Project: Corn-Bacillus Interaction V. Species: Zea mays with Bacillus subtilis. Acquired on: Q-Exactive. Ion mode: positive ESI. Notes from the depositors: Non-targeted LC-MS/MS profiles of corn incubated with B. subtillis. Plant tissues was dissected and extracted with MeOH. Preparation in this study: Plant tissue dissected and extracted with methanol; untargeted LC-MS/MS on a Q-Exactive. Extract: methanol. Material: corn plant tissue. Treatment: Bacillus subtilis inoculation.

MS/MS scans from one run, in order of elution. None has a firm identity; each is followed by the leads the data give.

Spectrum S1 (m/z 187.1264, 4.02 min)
MZ:187.1264; ab:499; annotation:C9H19N2S+ precursor,
MZ:148.0883; ab:55,
MZ:143.9974; ab:62,
MZ:123.9465; ab:75,
MZ:119.9760; ab:124,
MZ:118.9687; ab:59,
MZ:109.1024; ab:61,
MZ:105.9355; ab:61,
MZ:88.9532; ab:74,
MZ:88.0216; ab:999; annotation:C3H6NS+ (loss of C6H13N),
MZ:85.0291; ab:138,
MZ:84.9598; ab:348,
MZ:84.0446; ab:318,
MZ:83.0865; ab:218; annotation:C6H11+
Result: [M+H]+ of C9H18N2S; best candidate, uncertain: 3-cyclohexyl-1,1-dimethylthiourea, CN(C)C(=S)NC1CCCCC1.
Possible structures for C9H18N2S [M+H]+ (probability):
- 3-cyclohexyl-1,1-dimethylthiourea, CN(C)C(=S)NC1CCCCC1, p=63%
- none of these, p=37%

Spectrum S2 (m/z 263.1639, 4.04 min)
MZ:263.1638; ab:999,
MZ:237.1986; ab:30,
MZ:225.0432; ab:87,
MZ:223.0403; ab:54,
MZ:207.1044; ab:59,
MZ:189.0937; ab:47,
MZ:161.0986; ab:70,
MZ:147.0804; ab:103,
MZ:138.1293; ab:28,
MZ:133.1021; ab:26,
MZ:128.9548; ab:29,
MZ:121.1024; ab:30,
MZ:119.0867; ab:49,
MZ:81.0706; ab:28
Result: Fragments with one fitting formula: 133.1021 C10H13+, 119.0867 C9H11+, 81.0706 C6H9+. No confident formula. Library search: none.

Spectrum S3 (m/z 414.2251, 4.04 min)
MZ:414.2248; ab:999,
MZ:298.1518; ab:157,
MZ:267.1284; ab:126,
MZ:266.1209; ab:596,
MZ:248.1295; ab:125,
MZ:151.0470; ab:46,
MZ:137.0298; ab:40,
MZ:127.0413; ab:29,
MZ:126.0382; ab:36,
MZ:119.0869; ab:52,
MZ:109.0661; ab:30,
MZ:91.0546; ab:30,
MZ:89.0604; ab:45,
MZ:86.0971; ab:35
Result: Ion formula probably C22H33NNaO5+. This scan alone may not settle the call.

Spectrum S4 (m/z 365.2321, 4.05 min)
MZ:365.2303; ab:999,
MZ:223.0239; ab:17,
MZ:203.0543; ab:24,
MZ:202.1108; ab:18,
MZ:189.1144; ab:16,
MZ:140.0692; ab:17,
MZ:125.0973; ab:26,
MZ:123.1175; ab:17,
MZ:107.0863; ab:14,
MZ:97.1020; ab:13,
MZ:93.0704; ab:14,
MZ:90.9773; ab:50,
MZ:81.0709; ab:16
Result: Ion formula probably C21H33O5+. This scan alone may not settle the call.

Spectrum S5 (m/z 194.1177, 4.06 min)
MZ:194.1176; ab:999; annotation:C11H16NO2+ precursor,
MZ:178.0499; ab:215,
MZ:177.0546; ab:33,
MZ:150.0551; ab:154; annotation:C8H8NO2+ (loss of C3H8),
MZ:145.0285; ab:18,
MZ:136.0475; ab:38,
MZ:135.0441; ab:526; annotation:C8H7O2+ (loss of C3H9N),
MZ:131.9743; ab:64,
MZ:122.0601; ab:14,
MZ:113.9637; ab:130,
MZ:107.0492; ab:43; annotation:C7H7O+ (loss of C4H9NO),
MZ:93.0700; ab:18,
MZ:89.0599; ab:15,
MZ:81.0699; ab:16
Result: Ion C11H16NO2+, likely [M+H]+ of C11H15NO2; structure open.

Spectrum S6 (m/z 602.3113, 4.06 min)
MZ:527.2811; ab:51; annotation:C26H43N2O7S+ (loss of C2H5NO2),
MZ:457.2580; ab:70,
MZ:456.2608; ab:336,
MZ:455.2576; ab:999,
MZ:352.2309; ab:172,
MZ:345.1449; ab:64,
MZ:344.1402; ab:195; annotation:C15H24N2O5S+•,
MZ:277.2169; ab:67; annotation:C18H29O2+,
MZ:243.1241; ab:57,
MZ:242.1209; ab:308; annotation:C12H20NO2S+,
MZ:231.0432; ab:48,
MZ:224.1107; ab:83; annotation:C12H18NOS+,
MZ:95.0856; ab:76; annotation:C7H11+,
MZ:81.0701; ab:76; annotation:C6H9+
Result: Ion formula probably C28H48N3O9S+. Another ion of the same compound would help confirm this.

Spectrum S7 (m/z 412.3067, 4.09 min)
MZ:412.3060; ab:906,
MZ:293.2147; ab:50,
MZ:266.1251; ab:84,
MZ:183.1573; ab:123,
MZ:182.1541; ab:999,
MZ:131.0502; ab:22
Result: Ranked ion formulas (unconfirmed): C23H42NO5+ 0.65. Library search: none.

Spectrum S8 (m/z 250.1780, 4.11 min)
MZ:250.1778; ab:999; annotation:C13H25NNaO2+ precursor,
MZ:229.0767; ab:23,
MZ:175.1140; ab:22,
MZ:159.1189; ab:62,
MZ:147.1178; ab:37; annotation:C11H15+,
MZ:132.1034; ab:28,
MZ:123.0804; ab:159; annotation:C8H11O+,
MZ:119.0865; ab:36; annotation:C9H11+,
MZ:113.0606; ab:22; annotation:C6H9O2+,
MZ:109.1025; ab:25,
MZ:109.0660; ab:26; annotation:C7H9O+,
MZ:104.1071; ab:122; annotation:C5H14NO+,
MZ:81.0707; ab:25; annotation:C6H9+,
MZ:80.9489; ab:100
Result: [M+Na]+ of C13H25NO2; a weak lead is 13-aminotridec-8-enoic acid, NCCCCC=CCCCCCCC(=O)O or something close to it. Another ion of the same compound would help confirm this.

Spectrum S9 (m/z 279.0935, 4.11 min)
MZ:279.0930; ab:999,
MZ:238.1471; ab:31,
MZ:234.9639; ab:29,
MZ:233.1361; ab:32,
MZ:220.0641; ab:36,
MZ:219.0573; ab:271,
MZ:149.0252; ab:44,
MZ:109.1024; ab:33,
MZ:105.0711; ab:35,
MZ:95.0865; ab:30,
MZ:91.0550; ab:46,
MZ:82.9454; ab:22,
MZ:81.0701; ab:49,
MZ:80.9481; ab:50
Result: Ion formula probably C18H16OP+.

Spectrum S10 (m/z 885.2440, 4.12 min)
MZ:885.2429; ab:999; annotation:C40H46NaO21+ precursor,
MZ:597.1580; ab:75,
MZ:579.1468; ab:53,
MZ:385.0899; ab:65,
MZ:344.0829; ab:127,
MZ:343.0792; ab:717,
MZ:329.0864; ab:54,
MZ:199.0367; ab:201; annotation:C10H8NaO3+,
MZ:178.0580; ab:47,
MZ:177.0547; ab:484; annotation:C10H9O3+,
MZ:169.0498; ab:55; annotation:C8H9O4+,
MZ:149.0211; ab:73; annotation:C6H6NaO3+,
MZ:145.0286; ab:143; annotation:C9H5O2+,
MZ:109.0284; ab:60; annotation:C6H5O2+
Result: [M+Na]+ of C40H46O21; a weak lead is COc1cc(C=CC(=O)OCC2OC(COC(C)=O)(OC3OC(COC(C)=O)C(O)C(OC(C)=O)C3OC(C)=O)C(OC(=O)C=Cc3ccc(O)c(OC)c3)C2O)ccc1O or something close to it. Class: Carboxylic acids and derivatives.
Possible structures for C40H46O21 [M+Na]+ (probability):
- COc1cc(C=CC(=O)OCC2OC(COC(C)=O)(OC3OC(COC(C)=O)C(OC(C)=O)C(O)C3OC(C)=O)C(OC(=O)C=Cc3ccc(O)c(OC)c3)C2O)ccc1O, p=30%
- COc1cc(C=CC(=O)OCC2OC(COC(C)=O)(OC3OC(COC(C)=O)C(O)C(OC(C)=O)C3OC(C)=O)C(OC(=O)C=Cc3ccc(O)c(OC)c3)C2O)ccc1O, p=19%
- COc1cc(C=CC(=O)OCC2OC(COC(C)=O)(OC3OC(COC(C)=O)C(OC(C)=O)C(OC(C)=O)C3O)C(OC(=O)C=Cc3ccc(O)c(OC)c3)C2O)ccc1O, p=12%
- COc1cc(C=CC(=O)OCC2OC(CO)(OC3OC(COC(C)=O)C(OC(C)=O)C(OC(C)=O)C3OC(C)=O)C(OC(=O)C=Cc3ccc(O)c(OC)c3)C2O)ccc1O, p=6%
- none of these, p=33%

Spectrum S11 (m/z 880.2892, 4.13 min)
MZ:345.0970; ab:60; annotation:C18H17O7+,
MZ:303.0858; ab:39,
MZ:285.0757; ab:26,
MZ:178.0581; ab:111,
MZ:177.0547; ab:999; annotation:C10H9O3+,
MZ:169.0496; ab:161; annotation:C8H9O4+,
MZ:145.0284; ab:147; annotation:C9H5O2+,
MZ:127.0390; ab:88; annotation:C6H7O3+,
MZ:109.0285; ab:170; annotation:C6H5O2+,
MZ:81.0338; ab:25
Result: [M+NH4]+ of C40H46O21; a weak lead is COc1cc(C=CC(=O)OCC2OC(COC(C)=O)(OC3OC(COC(C)=O)C(O)C(OC(C)=O)C3OC(C)=O)C(OC(=O)C=Cc3ccc(O)c(OC)c3)C2O)ccc1O or something close to it.
Possible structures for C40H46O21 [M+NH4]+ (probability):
- COc1cc(C=CC(=O)OCC2OC(COC(C)=O)(OC3OC(COC(C)=O)C(OC(C)=O)C(O)C3OC(C)=O)C(OC(=O)C=Cc3ccc(O)c(OC)c3)C2O)ccc1O, p=30%
- COc1cc(C=CC(=O)OCC2OC(COC(C)=O)(OC3OC(COC(C)=O)C(O)C(OC(C)=O)C3OC(C)=O)C(OC(=O)C=Cc3ccc(O)c(OC)c3)C2O)ccc1O, p=19%
- COc1cc(C=CC(=O)OCC2OC(COC(C)=O)(OC3OC(COC(C)=O)C(OC(C)=O)C(OC(C)=O)C3O)C(OC(=O)C=Cc3ccc(O)c(OC)c3)C2O)ccc1O, p=9%
- none of these, p=42%

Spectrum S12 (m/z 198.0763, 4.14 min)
MZ:198.0760; ab:152; annotation:C9H12NO4+ precursor,
MZ:158.9637; ab:149,
MZ:158.1538; ab:87,
MZ:153.9583; ab:97,
MZ:146.9615; ab:271,
MZ:141.0742; ab:110,
MZ:140.0706; ab:999; annotation:C7H10NO2+ (loss of C2H2O2),
MZ:135.9454; ab:112,
MZ:128.9508; ab:443,
MZ:125.0042; ab:98,
MZ:123.0441; ab:125; annotation:C7H7O2+ (loss of C2H5NO2),
MZ:115.9655; ab:77,
MZ:100.0757; ab:291; annotation:C5H10NO+ (loss of C4H2O3),
MZ:88.9693; ab:84
Result: Ion formula probably C9H12NO4+.

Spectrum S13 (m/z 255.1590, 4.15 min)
MZ:255.1589; ab:97; annotation:C14H23O4+ precursor,
MZ:232.9283; ab:44,
MZ:196.1415; ab:157,
MZ:195.1380; ab:999; annotation:C12H19O2+ (loss of C2H4O2),
MZ:193.1589; ab:42; annotation:C13H21O+ (loss of CH2O3),
MZ:191.1432; ab:38,
MZ:167.1431; ab:88; annotation:C11H19O+ (loss of C3H4O3),
MZ:151.1483; ab:110; annotation:C11H19+,
MZ:149.1326; ab:114; annotation:C11H17+,
MZ:139.0754; ab:124; annotation:C8H11O2+,
MZ:137.0962; ab:61; annotation:C9H13O+,
MZ:125.0963; ab:49; annotation:C8H13O+,
MZ:109.1013; ab:158; annotation:C8H13+,
MZ:95.0856; ab:52; annotation:C7H11+
Result: Ion C14H23O4+, likely [M+H]+ of C14H22O4; structure open.

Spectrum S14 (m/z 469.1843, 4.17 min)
MZ:469.1835; ab:999; annotation:C24H30NaO8+ precursor,
MZ:409.3554; ab:15,
MZ:349.3782; ab:15,
MZ:320.1238; ab:22,
MZ:319.1150; ab:205; annotation:C15H20NaO6+,
MZ:149.8272; ab:17,
MZ:145.0867; ab:14,
MZ:140.0701; ab:82,
MZ:134.0701; ab:69,
MZ:133.0648; ab:491; annotation:C9H9O+
Result: Ion formula probably C24H30NaO8+.

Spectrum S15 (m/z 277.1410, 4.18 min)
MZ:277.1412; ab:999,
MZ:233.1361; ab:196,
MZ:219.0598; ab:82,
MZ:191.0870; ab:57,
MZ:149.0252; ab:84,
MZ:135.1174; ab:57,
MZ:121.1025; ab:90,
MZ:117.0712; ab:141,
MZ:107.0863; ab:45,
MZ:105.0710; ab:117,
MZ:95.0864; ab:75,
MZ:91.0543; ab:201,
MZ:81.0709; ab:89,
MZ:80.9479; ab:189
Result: Fragments with one fitting formula: 135.1174 C10H15+, 107.0863 C8H11+, 105.0710 C8H9+, 95.0864 C7H11+, 91.0543 C7H7+, 81.0709 C6H9+. Often a marker: 91.0543 (benzyl or tropylium); isomers are possible. No confident formula. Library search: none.

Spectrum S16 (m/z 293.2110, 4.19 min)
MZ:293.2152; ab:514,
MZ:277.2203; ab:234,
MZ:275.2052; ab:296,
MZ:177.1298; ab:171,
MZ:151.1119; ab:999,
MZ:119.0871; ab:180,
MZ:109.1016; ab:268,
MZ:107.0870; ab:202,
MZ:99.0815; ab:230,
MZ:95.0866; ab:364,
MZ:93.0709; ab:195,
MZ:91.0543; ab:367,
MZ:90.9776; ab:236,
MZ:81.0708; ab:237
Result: Ranked ion formulas (unconfirmed): C18H29O3+ 0.62. Under C18H29O3+: fragments: 151.1119 C10H15O+, 109.1016 C8H13+, 99.0815 C6H11O+, 95.0866 C7H11+, 93.0709 C7H9+, 91.0543 C7H7+, 81.0708 C6H9+. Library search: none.

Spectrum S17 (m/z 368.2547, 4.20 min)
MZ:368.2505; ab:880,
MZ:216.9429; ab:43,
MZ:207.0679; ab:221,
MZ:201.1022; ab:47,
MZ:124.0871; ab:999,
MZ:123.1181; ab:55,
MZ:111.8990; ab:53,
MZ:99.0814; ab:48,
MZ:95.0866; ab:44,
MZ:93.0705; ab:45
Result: Ranked ion formulas (unconfirmed): C19H34N3O4+ 0.40. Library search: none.

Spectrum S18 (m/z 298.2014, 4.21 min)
MZ:298.2014; ab:405; annotation:C16H28NO4+ precursor,
MZ:257.1979; ab:194,
MZ:256.1903; ab:999; annotation:C14H26NO3+ (loss of C2H2O),
MZ:238.1810; ab:472; annotation:C14H24NO2+ (loss of C2H4O2),
MZ:232.9300; ab:109,
MZ:224.1315; ab:192,
MZ:182.1201; ab:425,
MZ:165.0933; ab:296,
MZ:137.0972; ab:105; annotation:C9H13O+,
MZ:136.1136; ab:278,
MZ:109.1025; ab:209,
MZ:107.0864; ab:94; annotation:C8H11+,
MZ:95.0864; ab:110; annotation:C7H11+,
MZ:81.0704; ab:143; annotation:C6H9+
Result: Ion formula probably C16H28NO4+.

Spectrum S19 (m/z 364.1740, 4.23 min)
MZ:364.1732; ab:999; annotation:C17H27NNaO6+ precursor,
MZ:307.2773; ab:85,
MZ:305.1585; ab:32; annotation:C15H24NNaO4+•,
MZ:304.1514; ab:303; annotation:C15H23NNaO4+ (loss of C2H4O2),
MZ:262.2183; ab:72,
MZ:244.1340; ab:29; annotation:C15H18NO2+,
MZ:240.2353; ab:57,
MZ:203.0554; ab:53; annotation:C8H11O6+,
MZ:173.1195; ab:23,
MZ:162.1277; ab:201; annotation:C11H16N+,
MZ:149.0250; ab:32,
MZ:126.0541; ab:83; annotation:C6H8NO2+,
MZ:109.1023; ab:24; annotation:C8H13+,
MZ:81.0706; ab:24; annotation:C6H9+
Result: Ion formula probably C17H27NNaO6+. This scan alone may not settle the call.

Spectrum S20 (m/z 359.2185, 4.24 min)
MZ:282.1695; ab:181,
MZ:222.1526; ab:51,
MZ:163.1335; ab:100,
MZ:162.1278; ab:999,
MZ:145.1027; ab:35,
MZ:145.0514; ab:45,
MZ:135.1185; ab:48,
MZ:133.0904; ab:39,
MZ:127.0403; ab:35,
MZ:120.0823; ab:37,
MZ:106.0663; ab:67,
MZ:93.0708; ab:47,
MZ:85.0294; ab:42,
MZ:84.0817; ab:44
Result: Ion formula probably C20H32NaO4+. Another ion of the same compound would help confirm this. Some main peaks are unassigned, so the spectrum may be mixed.

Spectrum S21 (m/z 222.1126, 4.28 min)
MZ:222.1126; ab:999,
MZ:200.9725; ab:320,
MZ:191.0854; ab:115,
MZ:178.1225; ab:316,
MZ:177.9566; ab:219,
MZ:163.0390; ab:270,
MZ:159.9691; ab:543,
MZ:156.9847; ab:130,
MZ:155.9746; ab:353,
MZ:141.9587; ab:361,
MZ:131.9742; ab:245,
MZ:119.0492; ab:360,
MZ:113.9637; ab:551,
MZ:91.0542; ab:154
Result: Ion formula probably C12H16NO3+. This scan alone may not settle the call. Some main peaks are unassigned, so the spectrum may be mixed.

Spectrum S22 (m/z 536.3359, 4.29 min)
MZ:519.3369; ab:50,
MZ:518.3225; ab:125; annotation:C26H49NO7P+ (loss of H2O),
MZ:500.3195; ab:35,
MZ:185.0767; ab:58,
MZ:184.0733; ab:999; annotation:C5H15NO4P+,
MZ:125.0011; ab:46,
MZ:104.1070; ab:454; annotation:C5H14NO+,
MZ:86.0966; ab:127; annotation:C5H12N+
Result: Tentatively the lipid LPC 18:2;O (C26H50NO8P, [M+H]+).

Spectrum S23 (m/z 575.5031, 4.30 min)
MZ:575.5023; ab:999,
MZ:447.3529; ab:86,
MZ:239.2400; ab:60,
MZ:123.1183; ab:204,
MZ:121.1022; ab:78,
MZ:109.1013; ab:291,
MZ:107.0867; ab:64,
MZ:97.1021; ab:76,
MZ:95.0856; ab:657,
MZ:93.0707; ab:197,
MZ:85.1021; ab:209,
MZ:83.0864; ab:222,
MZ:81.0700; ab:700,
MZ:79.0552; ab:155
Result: Ranked ion formulas (unconfirmed): C37H67O4+ 0.80. Top candidate: [M+H]+ of C37H66O4. Under C37H67O4+: assigned ions: 121.1022 C9H13+, 109.1013 C8H13+, 107.0867 C8H11+, 97.1021 C7H13+, 95.0856 C7H11+, 93.0707 C7H9+, 85.1021 C6H13+, 83.0864 C6H11+, 81.0700 C6H9+, 79.0552 C6H7+. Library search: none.

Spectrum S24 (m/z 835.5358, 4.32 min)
MZ:577.5227; ab:140; annotation:C37H69O4+,
MZ:576.5049; ab:427,
MZ:575.5033; ab:999; annotation:C37H67O4+,
MZ:177.0570; ab:224,
MZ:145.0296; ab:62; annotation:C9H5O2+,
MZ:137.1336; ab:62; annotation:C10H17+,
MZ:123.1180; ab:128; annotation:C9H15+,
MZ:109.1023; ab:156; annotation:C8H13+,
MZ:103.0396; ab:38,
MZ:95.0855; ab:354; annotation:C7H11+,
MZ:93.0704; ab:56; annotation:C7H9+,
MZ:85.1017; ab:56; annotation:C6H13+,
MZ:83.0863; ab:127; annotation:C6H11+,
MZ:81.0708; ab:297; annotation:C6H9+
Result: Ion C43H80O13P+, likely [M+H]+ of C43H79O13P; structure open.

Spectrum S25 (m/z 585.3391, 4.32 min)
MZ:585.3369; ab:348; annotation:C29H49N2O10+ precursor,
MZ:372.2252; ab:59,
MZ:371.2182; ab:423; annotation:C18H31N2O6+,
MZ:324.2227; ab:132,
MZ:217.1289; ab:68,
MZ:216.1231; ab:999; annotation:C10H18NO4+,
MZ:202.1102; ab:299; annotation:C12H14N2O+•,
MZ:159.0652; ab:207; annotation:C7H11O4+,
MZ:124.1211; ab:61,
MZ:123.1167; ab:408; annotation:C9H15+,
MZ:115.0399; ab:49; annotation:C5H7O3+,
MZ:102.0921; ab:64; annotation:C5H12NO+,
MZ:84.0815; ab:50; annotation:C5H10N+,
MZ:81.0707; ab:129; annotation:C6H9+
Result: Ion formula probably C29H49N2O10+.

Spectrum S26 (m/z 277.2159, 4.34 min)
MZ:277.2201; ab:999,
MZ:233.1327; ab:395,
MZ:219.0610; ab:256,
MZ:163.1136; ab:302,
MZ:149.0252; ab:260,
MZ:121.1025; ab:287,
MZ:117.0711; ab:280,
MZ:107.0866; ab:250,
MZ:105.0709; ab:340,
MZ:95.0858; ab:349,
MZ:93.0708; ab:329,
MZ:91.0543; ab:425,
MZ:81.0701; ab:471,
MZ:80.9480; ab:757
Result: Fragments with one fitting formula: 107.0866 C8H11+, 105.0709 C8H9+, 95.0858 C7H11+, 93.0708 C7H9+, 91.0543 C7H7+, 81.0701 C6H9+. Often a marker: 91.0543 (benzyl or tropylium); isomers are possible. No confident formula. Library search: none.

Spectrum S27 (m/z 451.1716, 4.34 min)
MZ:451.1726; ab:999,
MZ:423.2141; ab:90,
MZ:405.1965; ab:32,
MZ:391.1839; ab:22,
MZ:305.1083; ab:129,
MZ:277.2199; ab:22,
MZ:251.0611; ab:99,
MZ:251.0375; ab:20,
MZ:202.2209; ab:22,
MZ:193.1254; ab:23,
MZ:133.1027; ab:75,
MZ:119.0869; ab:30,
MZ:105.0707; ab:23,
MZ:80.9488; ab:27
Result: Ion formula probably C24H28NaO7+. This scan alone may not settle the call.

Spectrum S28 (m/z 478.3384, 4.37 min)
MZ:478.3375; ab:989; annotation:C24H48NO8+ precursor,
MZ:460.3284; ab:218; annotation:C24H46NO7+ (loss of H2O),
MZ:358.2952; ab:250; annotation:C20H40NO4+,
MZ:340.2902; ab:134,
MZ:317.2870; ab:239,
MZ:316.2844; ab:999; annotation:C18H38NO3+,
MZ:298.2735; ab:207; annotation:C18H36NO2+,
MZ:280.2632; ab:172; annotation:C18H34NO+,
MZ:224.1131; ab:343; annotation:C8H18NO6+,
MZ:206.1022; ab:311; annotation:C8H16NO5+,
MZ:188.0918; ab:140; annotation:C8H14NO4+,
MZ:104.0718; ab:182; annotation:C4H10NO2+,
MZ:102.0550; ab:285; annotation:C4H8NO2+,
MZ:86.0610; ab:134; annotation:C4H8NO+
Result: Ion C24H48NO8+, likely [M+H]+ of C24H47NO8; structure open. This scan alone may not settle the call.

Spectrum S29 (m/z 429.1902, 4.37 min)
MZ:401.2263; ab:40,
MZ:383.2169; ab:38,
MZ:158.9660; ab:42,
MZ:134.9830; ab:39,
MZ:134.0696; ab:105,
MZ:133.0647; ab:999; annotation:C9H9O+,
MZ:131.0509; ab:74,
MZ:129.0556; ab:55; annotation:C6H9O3+,
MZ:119.0855; ab:538; annotation:C9H11+,
MZ:107.0503; ab:31,
MZ:105.0706; ab:69; annotation:C8H9+,
MZ:90.9773; ab:64,
MZ:83.0499; ab:30,
MZ:81.0344; ab:117; annotation:C5H5O+
Result: Ion formula probably C24H29O7+.
